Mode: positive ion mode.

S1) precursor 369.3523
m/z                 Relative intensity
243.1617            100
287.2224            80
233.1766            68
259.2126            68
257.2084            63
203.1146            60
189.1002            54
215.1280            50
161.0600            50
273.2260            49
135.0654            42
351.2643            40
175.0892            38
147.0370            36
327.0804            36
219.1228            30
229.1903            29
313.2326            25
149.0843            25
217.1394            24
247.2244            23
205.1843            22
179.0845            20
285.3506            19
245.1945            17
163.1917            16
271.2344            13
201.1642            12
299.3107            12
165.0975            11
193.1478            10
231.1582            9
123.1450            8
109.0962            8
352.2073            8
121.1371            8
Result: Ion formula C27H45+; adduct and structure open. This scan alone may not settle the call. Some main peaks are unassigned, so the spectrum may be mixed. Eluted at 75.1 min.

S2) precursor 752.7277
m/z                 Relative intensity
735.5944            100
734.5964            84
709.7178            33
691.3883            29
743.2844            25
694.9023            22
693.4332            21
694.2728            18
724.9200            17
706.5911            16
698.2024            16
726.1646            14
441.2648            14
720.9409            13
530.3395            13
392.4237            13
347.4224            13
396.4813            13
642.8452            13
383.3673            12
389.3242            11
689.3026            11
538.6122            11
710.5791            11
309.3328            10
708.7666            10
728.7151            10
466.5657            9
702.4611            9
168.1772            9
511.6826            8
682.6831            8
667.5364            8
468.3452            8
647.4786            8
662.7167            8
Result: Ion formula probably C51H94NO2+. Eluted at 75.1 min.

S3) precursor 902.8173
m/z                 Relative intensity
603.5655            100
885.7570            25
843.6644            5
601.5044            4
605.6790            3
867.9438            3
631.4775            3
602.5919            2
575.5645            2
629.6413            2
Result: Ion formula C57H108NO6+; adduct and structure open. This scan alone may not settle the call. Eluted at 75.5 min.

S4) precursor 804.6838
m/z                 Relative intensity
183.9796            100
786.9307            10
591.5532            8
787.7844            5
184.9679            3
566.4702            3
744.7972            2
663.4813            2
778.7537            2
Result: Ion formula probably C46H95NO7P+. This scan alone may not settle the call. Eluted at 75.7 min.

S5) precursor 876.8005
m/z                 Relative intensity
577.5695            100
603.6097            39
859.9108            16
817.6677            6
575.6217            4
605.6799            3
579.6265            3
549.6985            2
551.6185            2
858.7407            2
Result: Ion formula C55H106NO6+; adduct and structure open. This scan alone may not settle the call. Eluted at 75.3 min.

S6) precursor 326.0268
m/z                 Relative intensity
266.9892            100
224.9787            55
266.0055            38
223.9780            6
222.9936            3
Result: Reads as inorganic or metal-containing ion. This scan alone may not settle the call. (p = 0.78). Eluted at 75.0 min.

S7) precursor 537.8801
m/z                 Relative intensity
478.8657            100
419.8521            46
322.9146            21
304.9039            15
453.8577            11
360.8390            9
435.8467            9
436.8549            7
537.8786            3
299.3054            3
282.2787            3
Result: Reads as inorganic or metal-containing ion. (p = 0.80). Eluted at 75.4 min.

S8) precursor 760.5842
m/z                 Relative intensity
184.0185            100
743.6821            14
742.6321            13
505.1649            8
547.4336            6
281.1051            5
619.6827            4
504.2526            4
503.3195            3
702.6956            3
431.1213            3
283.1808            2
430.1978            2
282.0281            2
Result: Ion formula probably C42H83NO8P+. Some main peaks are unassigned, so the spectrum may be mixed. Eluted at 75.1 min.

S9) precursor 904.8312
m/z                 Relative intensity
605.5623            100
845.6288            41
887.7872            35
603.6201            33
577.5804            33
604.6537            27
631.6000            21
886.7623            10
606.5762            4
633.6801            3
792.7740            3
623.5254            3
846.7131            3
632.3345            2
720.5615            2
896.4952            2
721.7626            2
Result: Ion formula probably C57H110NO6+. Eluted at 75.5 min.

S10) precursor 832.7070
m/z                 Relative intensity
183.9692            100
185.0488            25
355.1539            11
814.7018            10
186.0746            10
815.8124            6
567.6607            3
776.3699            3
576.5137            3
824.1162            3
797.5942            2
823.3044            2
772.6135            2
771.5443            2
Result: Ion formula probably C48H97NO7P+. What was isolated is the M+2 isotope of that ion. Eluted at 75.0 min.

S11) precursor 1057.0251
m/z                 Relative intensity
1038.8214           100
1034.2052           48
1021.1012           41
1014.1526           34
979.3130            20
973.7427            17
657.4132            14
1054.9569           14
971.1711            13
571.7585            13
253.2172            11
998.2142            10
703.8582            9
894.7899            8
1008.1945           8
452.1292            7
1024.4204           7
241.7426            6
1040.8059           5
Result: Ion formula probably C69H134NO5+. This scan alone may not settle the call. Eluted at 75.2 min.

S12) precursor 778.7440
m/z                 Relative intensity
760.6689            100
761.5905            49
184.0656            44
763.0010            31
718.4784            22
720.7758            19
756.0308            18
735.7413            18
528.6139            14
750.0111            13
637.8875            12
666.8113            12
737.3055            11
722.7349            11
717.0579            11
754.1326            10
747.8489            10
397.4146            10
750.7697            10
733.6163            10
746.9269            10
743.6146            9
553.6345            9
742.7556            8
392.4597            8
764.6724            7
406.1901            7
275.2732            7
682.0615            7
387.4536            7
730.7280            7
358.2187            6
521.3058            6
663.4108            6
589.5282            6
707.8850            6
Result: Ion formula probably C53H96NO2+. Eluted at 75.0 min.

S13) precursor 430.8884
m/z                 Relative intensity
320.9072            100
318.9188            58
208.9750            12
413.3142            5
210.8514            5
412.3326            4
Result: Reads as inorganic or metal-containing ion. (p = 0.80). Eluted at 75.2 min.

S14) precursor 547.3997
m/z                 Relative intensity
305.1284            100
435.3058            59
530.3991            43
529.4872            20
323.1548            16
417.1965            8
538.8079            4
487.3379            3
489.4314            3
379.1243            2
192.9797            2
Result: Ion formula C33H55O6+; adduct and structure open. This scan alone may not settle the call. Some main peaks are unassigned, so the spectrum may be mixed. Eluted at 75.3 min.

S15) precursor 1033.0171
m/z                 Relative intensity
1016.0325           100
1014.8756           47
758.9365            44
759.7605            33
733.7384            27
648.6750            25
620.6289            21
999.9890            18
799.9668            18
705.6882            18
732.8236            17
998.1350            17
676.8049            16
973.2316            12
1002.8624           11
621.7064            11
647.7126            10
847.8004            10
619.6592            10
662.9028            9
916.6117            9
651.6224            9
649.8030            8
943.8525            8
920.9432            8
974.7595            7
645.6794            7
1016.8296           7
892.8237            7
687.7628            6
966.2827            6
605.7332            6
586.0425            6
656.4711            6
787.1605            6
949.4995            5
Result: Ion formula probably C67H132NO5+. What was isolated is the M+2 isotope of that ion. Eluted at 75.3 min.

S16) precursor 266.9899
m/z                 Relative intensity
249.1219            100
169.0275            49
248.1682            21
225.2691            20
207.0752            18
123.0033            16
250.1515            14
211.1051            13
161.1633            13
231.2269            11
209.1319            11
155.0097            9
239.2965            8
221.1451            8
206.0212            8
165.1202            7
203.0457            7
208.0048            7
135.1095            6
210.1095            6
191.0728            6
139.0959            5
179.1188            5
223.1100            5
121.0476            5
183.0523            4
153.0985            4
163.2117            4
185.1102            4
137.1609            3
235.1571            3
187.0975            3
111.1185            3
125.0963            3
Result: Reads as inorganic or metal-containing ion. This scan alone may not settle the call. (p = 0.78). Eluted at 75.1 min.

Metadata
Sample origin: Homo sapiens
Mass spectrometer: LTQ Orbitrap Velos
Sample metadata: strain: Calu-3; time: 48 h; extract: MPLEx chloroform/methanol, organic phase (lipids); material: cultured lung cells, lipid extract; treatment: mock infection; method: lipidomics LC-MS/MS, positive mode, C18 column, LTQ Orbitrap Velos
Dataset: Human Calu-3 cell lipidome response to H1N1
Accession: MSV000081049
